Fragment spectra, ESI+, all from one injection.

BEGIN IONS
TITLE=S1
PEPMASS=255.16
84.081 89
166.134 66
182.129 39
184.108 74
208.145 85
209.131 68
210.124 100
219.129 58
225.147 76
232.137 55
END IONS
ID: Fragments with one fitting formula: 166.134 C9H16N3+, 84.081 C5H10N+. Commonly read as 84.081 (lysine or pipecolate immonium), though other structures fit. Eluted at 132 s.

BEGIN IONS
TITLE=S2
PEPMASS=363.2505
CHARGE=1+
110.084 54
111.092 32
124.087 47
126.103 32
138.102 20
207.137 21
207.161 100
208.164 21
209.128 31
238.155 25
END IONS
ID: Fragments with one fitting formula: 138.102 C7H12N3+, 126.103 C6H12N3+, 124.087 C6H10N3+, 111.092 C6H11N2+. Eluted at 134 s.

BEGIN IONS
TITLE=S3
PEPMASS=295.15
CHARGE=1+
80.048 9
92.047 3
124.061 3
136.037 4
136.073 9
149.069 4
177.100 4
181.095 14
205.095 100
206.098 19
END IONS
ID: Not annotated. Eluted at 135 s.

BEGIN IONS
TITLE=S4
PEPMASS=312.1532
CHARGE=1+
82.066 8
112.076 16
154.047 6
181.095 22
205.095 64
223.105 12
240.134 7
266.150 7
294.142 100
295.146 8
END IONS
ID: Fragments with one fitting formula: 112.076 C6H10NO+, 82.066 C5H8N+. Eluted at 136 s.

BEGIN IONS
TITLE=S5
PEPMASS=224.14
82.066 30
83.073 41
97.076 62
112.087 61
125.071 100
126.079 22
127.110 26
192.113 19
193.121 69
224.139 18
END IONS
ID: Fragments with one fitting formula: 125.071 C6H9N2O+, 112.087 C5H10N3+, 97.076 C5H9N2+, 82.066 C5H8N+. Eluted at 137 s.

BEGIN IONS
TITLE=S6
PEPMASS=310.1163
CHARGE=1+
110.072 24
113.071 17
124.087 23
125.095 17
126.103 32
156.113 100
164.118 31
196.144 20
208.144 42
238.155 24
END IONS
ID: Fragments with one fitting formula: 164.118 C9H14N3+, 156.113 C7H14N3O+, 126.103 C6H12N3+, 124.087 C6H10N3+, 113.071 C5H9N2O+. Eluted at 137 s.

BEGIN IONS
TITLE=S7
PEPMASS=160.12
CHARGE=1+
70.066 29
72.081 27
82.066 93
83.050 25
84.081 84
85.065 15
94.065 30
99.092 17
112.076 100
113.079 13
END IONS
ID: Fragments with one fitting formula: 99.092 C5H11N2+, 85.065 C5H9O+, 84.081 C5H10N+. Commonly read as 84.081 (lysine or pipecolate immonium), though other structures fit. Eluted at 137 s.

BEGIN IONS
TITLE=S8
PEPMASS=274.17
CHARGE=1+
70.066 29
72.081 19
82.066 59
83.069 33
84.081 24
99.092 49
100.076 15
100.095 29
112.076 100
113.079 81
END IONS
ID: Fragments with one fitting formula: 112.076 C6H10NO+, 100.076 C5H10NO+, 99.092 C5H11N2+, 84.081 C5H10N+, 82.066 C5H8N+, 72.081 C4H10N+, 70.066 C4H8N+. Commonly read as 84.081 (lysine or pipecolate immonium), 70.066 (proline immonium), though other structures fit. Eluted at 138 s.

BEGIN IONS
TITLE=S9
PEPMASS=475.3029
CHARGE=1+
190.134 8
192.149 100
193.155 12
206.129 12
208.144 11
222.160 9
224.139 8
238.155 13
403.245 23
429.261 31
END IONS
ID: Unknown. Eluted at 138 s.

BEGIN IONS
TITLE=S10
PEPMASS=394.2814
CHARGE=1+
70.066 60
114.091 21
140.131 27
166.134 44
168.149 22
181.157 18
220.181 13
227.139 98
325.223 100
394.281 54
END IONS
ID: Fragments with one fitting formula: 168.149 C9H18N3+, 166.134 C9H16N3+, 114.091 C6H12NO+, 70.066 C4H8N+. Commonly read as 70.066 (proline immonium), though other structures fit. Eluted at 139 s.

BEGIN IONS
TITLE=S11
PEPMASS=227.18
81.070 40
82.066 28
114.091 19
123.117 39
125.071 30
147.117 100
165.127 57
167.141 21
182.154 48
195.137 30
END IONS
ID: Fragments with one fitting formula: 147.117 C11H15+, 123.117 C9H15+, 81.070 C6H9+. Eluted at 139 s.

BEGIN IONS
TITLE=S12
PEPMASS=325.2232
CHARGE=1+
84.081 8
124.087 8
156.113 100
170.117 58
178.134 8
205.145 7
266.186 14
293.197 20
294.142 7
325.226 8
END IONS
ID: Fragments with one fitting formula: 156.113 C7H14N3O+, 124.087 C6H10N3+, 84.081 C5H10N+. Eluted at 139 s.

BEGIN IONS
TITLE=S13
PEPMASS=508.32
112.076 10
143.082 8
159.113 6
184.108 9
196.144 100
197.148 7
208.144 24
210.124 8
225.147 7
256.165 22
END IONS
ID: Fragments with one fitting formula: 143.082 C6H11N2O2+, 112.076 C6H10NO+. Eluted at 140 s.

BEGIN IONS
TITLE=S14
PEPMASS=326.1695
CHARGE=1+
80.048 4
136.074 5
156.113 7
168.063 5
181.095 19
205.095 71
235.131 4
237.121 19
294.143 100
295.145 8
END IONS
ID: Fragments with one fitting formula: 156.113 C7H14N3O+. Eluted at 144 s.

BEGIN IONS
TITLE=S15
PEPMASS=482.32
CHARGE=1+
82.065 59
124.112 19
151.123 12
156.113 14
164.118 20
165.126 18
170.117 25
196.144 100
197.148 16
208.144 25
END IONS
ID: Fragments with one fitting formula: 164.118 C9H14N3+, 156.113 C7H14N3O+, 151.123 C9H15N2+, 124.112 C8H14N+, 82.065 C5H8N+. Eluted at 146 s.

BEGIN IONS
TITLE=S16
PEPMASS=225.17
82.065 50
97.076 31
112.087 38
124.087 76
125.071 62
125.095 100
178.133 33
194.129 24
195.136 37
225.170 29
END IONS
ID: Fragments with one fitting formula: 124.087 C6H10N3+, 112.087 C5H10N3+, 97.076 C5H9N2+, 82.065 C5H8N+. Eluted at 146 s.

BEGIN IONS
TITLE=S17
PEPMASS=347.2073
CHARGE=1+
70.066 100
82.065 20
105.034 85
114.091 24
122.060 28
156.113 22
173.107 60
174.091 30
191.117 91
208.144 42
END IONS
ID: Fragments with one fitting formula: 173.107 C11H13N2+, 156.113 C7H14N3O+, 82.065 C5H8N+, 70.066 C4H8N+. Commonly read as 70.066 (proline immonium), though other structures fit. Eluted at 147 s.

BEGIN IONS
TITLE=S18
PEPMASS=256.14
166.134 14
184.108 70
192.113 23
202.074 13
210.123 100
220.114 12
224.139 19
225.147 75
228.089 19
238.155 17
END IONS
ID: Fragments with one fitting formula: 166.134 C9H16N3+. Eluted at 147 s.

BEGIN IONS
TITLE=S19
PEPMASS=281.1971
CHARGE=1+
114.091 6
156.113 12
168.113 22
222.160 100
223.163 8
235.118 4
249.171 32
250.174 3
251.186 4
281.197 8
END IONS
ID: Fragments with one fitting formula: 168.113 C8H14N3O+, 156.113 C7H14N3O+, 114.091 C6H12NO+. Eluted at 147 s.

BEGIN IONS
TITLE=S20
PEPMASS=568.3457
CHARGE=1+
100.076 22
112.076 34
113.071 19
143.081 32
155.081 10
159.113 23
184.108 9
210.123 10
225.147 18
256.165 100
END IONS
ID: Fragments with one fitting formula: 143.081 C6H11N2O2+, 113.071 C5H9N2O+, 112.076 C6H10NO+, 100.076 C5H10NO+. Eluted at 148 s.

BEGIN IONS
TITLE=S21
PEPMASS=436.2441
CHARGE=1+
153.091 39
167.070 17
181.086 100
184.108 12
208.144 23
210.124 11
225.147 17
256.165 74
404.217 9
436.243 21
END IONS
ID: Unknown. Eluted at 148 s.

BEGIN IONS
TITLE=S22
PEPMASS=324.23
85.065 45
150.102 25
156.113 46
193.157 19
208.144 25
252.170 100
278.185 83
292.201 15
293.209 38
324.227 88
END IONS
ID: Fragments with one fitting formula: 85.065 C5H9O+. Eluted at 148 s.

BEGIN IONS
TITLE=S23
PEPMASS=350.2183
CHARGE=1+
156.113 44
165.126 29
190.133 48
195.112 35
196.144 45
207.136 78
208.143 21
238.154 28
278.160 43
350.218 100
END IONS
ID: Fragments with one fitting formula: 156.113 C7H14N3O+. Eluted at 148 s.

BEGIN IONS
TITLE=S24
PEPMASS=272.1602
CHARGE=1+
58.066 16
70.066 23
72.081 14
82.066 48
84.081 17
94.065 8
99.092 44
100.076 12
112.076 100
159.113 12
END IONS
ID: Fragments with one fitting formula: 112.076 C6H10NO+, 100.076 C5H10NO+, 99.092 C5H11N2+, 94.065 C6H8N+, 84.081 C5H10N+, 82.066 C5H8N+, 72.081 C4H10N+, 70.066 C4H8N+, 58.066 C3H8N+. Commonly read as 84.081 (lysine or pipecolate immonium), 70.066 (proline immonium), though other structures fit. Eluted at 150 s.

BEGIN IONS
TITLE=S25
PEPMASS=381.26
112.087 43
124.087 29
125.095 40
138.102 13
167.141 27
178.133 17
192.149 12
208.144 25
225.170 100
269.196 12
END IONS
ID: Fragments with one fitting formula: 138.102 C7H12N3+, 124.087 C6H10N3+, 112.087 C5H10N3+. Eluted at 152 s.

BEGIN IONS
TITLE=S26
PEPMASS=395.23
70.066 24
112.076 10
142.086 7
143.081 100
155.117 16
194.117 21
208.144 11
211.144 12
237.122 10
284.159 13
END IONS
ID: Fragments with one fitting formula: 143.081 C6H11N2O2+, 70.066 C4H8N+. Commonly read as 70.066 (proline immonium), though other structures fit. Eluted at 152 s.

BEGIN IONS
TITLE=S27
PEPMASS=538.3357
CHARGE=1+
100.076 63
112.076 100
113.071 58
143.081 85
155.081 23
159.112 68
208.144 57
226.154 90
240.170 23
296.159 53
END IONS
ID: Fragments with one fitting formula: 143.081 C6H11N2O2+, 113.071 C5H9N2O+, 100.076 C5H10NO+. Eluted at 153 s.

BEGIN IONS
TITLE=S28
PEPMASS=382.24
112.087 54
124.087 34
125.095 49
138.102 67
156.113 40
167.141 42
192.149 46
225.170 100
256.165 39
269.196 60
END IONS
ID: Fragments with one fitting formula: 156.113 C7H14N3O+, 138.102 C7H12N3+, 124.087 C6H10N3+, 112.087 C5H10N3+. Eluted at 153 s.

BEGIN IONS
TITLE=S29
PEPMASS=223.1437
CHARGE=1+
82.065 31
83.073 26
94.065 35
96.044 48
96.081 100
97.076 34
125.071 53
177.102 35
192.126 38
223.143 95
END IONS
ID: Fragments with one fitting formula: 97.076 C5H9N2+, 96.081 C6H10N+, 96.044 C5H6NO+, 94.065 C6H8N+, 82.065 C5H8N+. Eluted at 153 s.

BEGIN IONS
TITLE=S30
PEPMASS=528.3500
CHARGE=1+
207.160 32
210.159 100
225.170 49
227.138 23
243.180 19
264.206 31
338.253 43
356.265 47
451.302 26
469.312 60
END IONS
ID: No confident match or formula. Eluted at 154 s.

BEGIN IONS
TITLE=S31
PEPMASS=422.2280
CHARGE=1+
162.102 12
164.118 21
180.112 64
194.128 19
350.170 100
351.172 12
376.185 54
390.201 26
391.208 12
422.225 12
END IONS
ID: Not annotated. Eluted at 154 s.

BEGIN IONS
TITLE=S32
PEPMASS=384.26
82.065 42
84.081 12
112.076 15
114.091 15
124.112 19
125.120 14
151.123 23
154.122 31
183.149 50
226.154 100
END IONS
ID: Fragments with one fitting formula: 151.123 C9H15N2+, 124.112 C8H14N+, 112.076 C6H10NO+, 84.081 C5H10N+, 82.065 C5H8N+. Eluted at 155 s.

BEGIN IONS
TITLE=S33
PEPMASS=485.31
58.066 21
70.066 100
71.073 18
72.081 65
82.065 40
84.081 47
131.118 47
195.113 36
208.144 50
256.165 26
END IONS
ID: Fragments with one fitting formula: 84.081 C5H10N+, 82.065 C5H8N+, 72.081 C4H10N+, 70.066 C4H8N+, 58.066 C3H8N+. Commonly read as 84.081 (lysine or pipecolate immonium), 70.066 (proline immonium), though other structures fit. Eluted at 155 s.

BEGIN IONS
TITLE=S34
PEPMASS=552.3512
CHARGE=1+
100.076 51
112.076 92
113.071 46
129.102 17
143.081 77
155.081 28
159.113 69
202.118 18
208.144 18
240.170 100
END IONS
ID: Fragments with one fitting formula: 143.081 C6H11N2O2+, 113.071 C5H9N2O+, 112.076 C6H10NO+, 100.076 C5H10NO+. Eluted at 155 s.

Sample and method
Source: Euphorbiaceae
Mass spectrometer: Q-Exactive Plus
Preparation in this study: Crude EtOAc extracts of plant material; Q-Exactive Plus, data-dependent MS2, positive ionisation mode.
Setting: New Caledonia
Extract: ethyl acetate
Method: Q-Exactive Plus, ddMS2, positive mode
Material: plant crude extract
Study: New Caledonian Euphorbiaceae part1
